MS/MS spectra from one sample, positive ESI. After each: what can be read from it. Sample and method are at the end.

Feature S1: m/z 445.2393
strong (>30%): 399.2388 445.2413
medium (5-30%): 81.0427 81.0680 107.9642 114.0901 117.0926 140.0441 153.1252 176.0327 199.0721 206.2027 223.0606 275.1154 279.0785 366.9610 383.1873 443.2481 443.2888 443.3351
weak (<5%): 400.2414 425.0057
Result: Tentative composition C27H30FN4O+. A better scan would help confirm this. Retention 585 s.

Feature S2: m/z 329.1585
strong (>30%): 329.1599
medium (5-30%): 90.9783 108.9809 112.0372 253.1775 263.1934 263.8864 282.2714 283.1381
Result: Tentative composition C15H22N4NaO3+. Retention 593 s.

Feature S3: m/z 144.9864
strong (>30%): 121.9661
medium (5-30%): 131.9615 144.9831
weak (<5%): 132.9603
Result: Likely inorganic or metal-containing ion. Retention 596 s.

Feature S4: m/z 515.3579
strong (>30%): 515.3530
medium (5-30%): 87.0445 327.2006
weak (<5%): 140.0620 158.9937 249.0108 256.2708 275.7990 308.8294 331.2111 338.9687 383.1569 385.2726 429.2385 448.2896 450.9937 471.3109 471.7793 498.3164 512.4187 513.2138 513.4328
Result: Tentative composition C28H51O8+. A better scan would help confirm this. Retention 612 s.

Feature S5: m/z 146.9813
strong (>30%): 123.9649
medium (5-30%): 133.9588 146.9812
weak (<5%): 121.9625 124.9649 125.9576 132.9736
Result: Likely inorganic or metal-containing ion. Retention 612 s.

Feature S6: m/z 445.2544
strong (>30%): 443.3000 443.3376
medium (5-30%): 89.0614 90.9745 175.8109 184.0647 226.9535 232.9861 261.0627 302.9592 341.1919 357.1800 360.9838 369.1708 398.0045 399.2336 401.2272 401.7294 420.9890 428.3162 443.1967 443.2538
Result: Tentative composition C24H38NaO6+. A better scan would help confirm this. Retention 614 s.

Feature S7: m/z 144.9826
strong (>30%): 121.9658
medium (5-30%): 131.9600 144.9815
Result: Tentative composition C2H7ClO3P+. A better scan would help confirm this. Much of the strong signal is not assigned to this ion. Retention 621 s.

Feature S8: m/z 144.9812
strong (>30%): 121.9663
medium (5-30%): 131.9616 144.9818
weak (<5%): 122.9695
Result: Likely inorganic or metal-containing ion. Retention 622 s.

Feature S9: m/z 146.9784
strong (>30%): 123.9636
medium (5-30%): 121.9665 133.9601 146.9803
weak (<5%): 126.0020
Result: Likely inorganic or metal-containing ion. Retention 624 s.

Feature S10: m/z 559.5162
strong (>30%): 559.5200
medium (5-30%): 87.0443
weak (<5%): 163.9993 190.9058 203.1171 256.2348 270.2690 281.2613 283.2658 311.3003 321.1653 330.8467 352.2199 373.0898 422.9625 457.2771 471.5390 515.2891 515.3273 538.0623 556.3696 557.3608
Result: Tentative composition C34H68N2NaO2+. Another ion of the same compound would help confirm this. Retention 625 s.

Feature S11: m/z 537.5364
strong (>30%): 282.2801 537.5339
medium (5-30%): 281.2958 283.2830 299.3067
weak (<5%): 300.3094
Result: Tentatively N-[2-(hexadecanoylamino)ethyl]hexadecanamide, CCCCCCCCCCCCCCCC(=O)NCCNC(=O)CCCCCCCCCCCCCCC or a related isomer (C34H68N2O2, [M+H]+). Likely class: Fatty Acyls. Retention 627 s.
Assigned peaks: 281.2958: C18H37N2+; 282.2801: C18H36NO+; 299.3067: C18H39N2O+; 537.5339: C34H69N2O2+ (precursor)
Ranked candidates for C34H68N2O2 [M+H]+: N-[2-(hexadecanoylamino)ethyl]hexadecanamide, CCCCCCCCCCCCCCCC(=O)NCCNC(=O)CCCCCCCCCCCCCCC: 0.68; something else: 0.32

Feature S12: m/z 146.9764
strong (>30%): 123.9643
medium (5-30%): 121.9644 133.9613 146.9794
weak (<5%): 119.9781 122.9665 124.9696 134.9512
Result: Likely inorganic or metal-containing ion. Retention 628 s.

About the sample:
Acquired on: maXis
Study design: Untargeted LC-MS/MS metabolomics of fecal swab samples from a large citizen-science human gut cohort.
This injection: run type: blank
Data set: AmericanGut3K dataset
